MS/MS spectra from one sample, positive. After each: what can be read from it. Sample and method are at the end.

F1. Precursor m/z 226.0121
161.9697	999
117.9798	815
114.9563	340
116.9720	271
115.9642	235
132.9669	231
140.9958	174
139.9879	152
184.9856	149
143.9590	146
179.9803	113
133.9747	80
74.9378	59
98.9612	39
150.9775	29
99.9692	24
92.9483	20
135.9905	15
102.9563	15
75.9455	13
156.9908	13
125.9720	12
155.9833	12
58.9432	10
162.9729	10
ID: Reads as inorganic or metal-containing ion. Eluted at 395 s.

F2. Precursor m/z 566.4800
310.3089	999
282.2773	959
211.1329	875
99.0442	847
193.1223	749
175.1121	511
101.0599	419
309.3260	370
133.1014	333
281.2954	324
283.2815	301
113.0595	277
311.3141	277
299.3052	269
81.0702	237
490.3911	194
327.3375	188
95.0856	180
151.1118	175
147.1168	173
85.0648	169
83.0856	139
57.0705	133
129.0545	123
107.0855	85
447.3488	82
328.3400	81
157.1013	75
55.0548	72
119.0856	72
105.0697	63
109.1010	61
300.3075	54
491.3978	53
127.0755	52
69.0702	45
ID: Fragments with one fitting formula: 157.1013 C12H13+, 147.1168 C11H15+, 119.0856 C9H11+, 109.1010 C8H13+, 107.0855 C8H11+, 105.0697 C8H9+, 101.0599 C5H9O2+, 99.0442 C5H7O2+, 95.0856 C7H11+, 83.0856 C6H11+, 81.0702 C6H9+, 57.0705 C4H9+, 55.0548 C4H7+. Formula: undetermined. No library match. Eluted at 398 s.

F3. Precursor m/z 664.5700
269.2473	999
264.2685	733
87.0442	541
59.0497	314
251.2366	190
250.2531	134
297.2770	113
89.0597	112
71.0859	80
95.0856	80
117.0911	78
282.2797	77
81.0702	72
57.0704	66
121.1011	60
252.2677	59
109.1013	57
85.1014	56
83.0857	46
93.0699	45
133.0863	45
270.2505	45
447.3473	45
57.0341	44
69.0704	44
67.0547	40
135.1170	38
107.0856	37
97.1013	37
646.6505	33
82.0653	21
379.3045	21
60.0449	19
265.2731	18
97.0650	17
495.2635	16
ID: Fragments with one fitting formula: 109.1013 C8H13+, 95.0856 C7H11+, 89.0597 C4H9O2+, 87.0442 C4H7O2+, 85.1014 C6H13+, 81.0702 C6H9+, 71.0859 C5H11+, 59.0497 C3H7O+, 57.0704 C4H9+. Formula candidates: C37H78NO8+, score 0.15. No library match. Eluted at 398 s.

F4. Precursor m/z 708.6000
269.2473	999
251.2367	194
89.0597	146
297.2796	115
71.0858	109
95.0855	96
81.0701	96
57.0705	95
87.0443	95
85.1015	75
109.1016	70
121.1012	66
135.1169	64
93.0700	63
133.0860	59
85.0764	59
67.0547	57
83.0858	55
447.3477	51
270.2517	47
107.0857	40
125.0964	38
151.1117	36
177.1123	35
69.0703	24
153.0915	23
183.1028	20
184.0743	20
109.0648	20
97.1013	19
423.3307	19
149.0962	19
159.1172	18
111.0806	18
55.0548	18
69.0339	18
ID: Fragments with one fitting formula: 135.1169 C10H15+, 109.1016 C8H13+, 95.0855 C7H11+, 93.0700 C7H9+, 89.0597 C4H9O2+, 87.0443 C4H7O2+, 85.1015 C6H13+, 85.0764 C4H9N2+, 83.0858 C6H11+, 81.0701 C6H9+, 71.0858 C5H11+, 67.0547 C5H7+, 57.0705 C4H9+. Formula: undetermined. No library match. Eluted at 395 s.

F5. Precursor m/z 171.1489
171.1493	999	C9H19N2O+ (precursor)
89.0710	875	C3H9N2O+ (C6H10 lost)
72.0447	561	C3H6NO+ (C6H13N lost)
83.0858	156	C6H11+ (C3H8N2O lost)
55.0548	102	C4H7+
97.1013	64	C7H13+ (C2H6N2O lost)
111.0916	47	C6H11N2+ (C3H8O lost)
154.1344	30
125.0958	25
124.0864	20
130.1590	16
107.0854	16
128.0806	14
83.0491	14
93.0702	14
111.0986	12
163.8177	12
127.9243	12
ID: C9H19N2O+; most likely C9H18N2O as [M+H]+. No structure assigned. Eluted at 397 s.
Structure candidates for C9H18N2O [M+H]+, most likely first: 3-Cyclohexyl-1,1-dimethylurea, CN(C)C(=O)NC1CCCCC1: 0.28; something else: 0.72

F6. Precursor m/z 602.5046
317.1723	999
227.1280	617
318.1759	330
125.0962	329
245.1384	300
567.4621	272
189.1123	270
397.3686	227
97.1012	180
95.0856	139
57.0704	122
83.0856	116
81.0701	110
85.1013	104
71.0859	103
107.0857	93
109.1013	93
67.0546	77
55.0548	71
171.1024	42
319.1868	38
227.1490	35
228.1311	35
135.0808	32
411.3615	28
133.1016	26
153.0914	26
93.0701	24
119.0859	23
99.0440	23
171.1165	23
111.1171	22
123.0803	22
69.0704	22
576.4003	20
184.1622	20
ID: Fragments with one fitting formula: 109.1013 C8H13+, 107.0857 C8H11+, 97.1012 C7H13+, 95.0856 C7H11+, 85.1013 C6H13+, 83.0856 C6H11+, 81.0701 C6H9+, 71.0859 C5H11+, 67.0546 C5H7+, 57.0704 C4H9+, 55.0548 C4H7+. Formula: undetermined. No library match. Eluted at 395 s.

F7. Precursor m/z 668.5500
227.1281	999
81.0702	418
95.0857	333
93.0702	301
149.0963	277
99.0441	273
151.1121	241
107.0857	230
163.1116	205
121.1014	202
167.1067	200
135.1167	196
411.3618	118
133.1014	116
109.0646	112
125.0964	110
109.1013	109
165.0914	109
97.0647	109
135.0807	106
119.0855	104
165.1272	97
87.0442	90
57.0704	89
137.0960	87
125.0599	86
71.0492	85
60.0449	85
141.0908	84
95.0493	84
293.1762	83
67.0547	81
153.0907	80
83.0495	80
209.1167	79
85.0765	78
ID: Fragments with one fitting formula: 151.1121 C10H15O+, 149.0963 C10H13O+, 135.1167 C10H15+, 125.0599 C7H9O2+, 119.0855 C9H11+, 109.1013 C8H13+, 107.0857 C8H11+, 95.0857 C7H11+, 95.0493 C6H7O+, 93.0702 C7H9+, 87.0442 C4H7O2+, 85.0765 C4H9N2+, 83.0495 C5H7O+, 81.0702 C6H9+, 67.0547 C5H7+, 60.0449 C2H6NO+, 57.0704 C4H9+. Formula: undetermined. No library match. Eluted at 399 s.

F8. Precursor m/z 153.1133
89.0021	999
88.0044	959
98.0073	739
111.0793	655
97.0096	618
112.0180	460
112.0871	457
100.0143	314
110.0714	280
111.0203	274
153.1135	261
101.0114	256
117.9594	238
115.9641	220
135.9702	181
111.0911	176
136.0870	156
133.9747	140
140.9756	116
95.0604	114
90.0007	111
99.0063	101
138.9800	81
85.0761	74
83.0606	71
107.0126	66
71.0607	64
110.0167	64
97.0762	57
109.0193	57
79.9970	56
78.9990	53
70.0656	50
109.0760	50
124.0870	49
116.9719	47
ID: Best ion formula, uncertain: C7H13N4+. Some main peaks are unassigned, so the spectrum may be mixed. Eluted at 397 s.

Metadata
Species: Homo sapiens
MS platform: Q Exactive
Material: vagina
Extract: ethanol-water (9:1)
Clinical group: healthy
Method: C18 positive ESI, Q Exactive
Study: Amerindians UrbanizationGradient
Repository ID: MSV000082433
